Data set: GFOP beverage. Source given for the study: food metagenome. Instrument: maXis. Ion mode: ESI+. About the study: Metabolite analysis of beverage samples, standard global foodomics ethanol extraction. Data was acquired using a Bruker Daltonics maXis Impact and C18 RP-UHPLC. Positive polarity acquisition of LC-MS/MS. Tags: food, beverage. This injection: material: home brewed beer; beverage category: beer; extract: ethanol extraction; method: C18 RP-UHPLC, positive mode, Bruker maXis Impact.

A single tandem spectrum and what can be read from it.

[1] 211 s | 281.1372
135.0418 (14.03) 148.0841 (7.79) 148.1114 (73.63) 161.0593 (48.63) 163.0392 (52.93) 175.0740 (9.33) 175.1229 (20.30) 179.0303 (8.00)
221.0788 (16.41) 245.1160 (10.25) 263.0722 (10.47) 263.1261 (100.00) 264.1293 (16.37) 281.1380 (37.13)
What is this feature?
Mass differences fit H2O to 263.1261, 2 H2O to 245.1160. C15H21O5+; most likely C15H20O5 as [M+H]+. No structure assigned. Confidence 0.74.
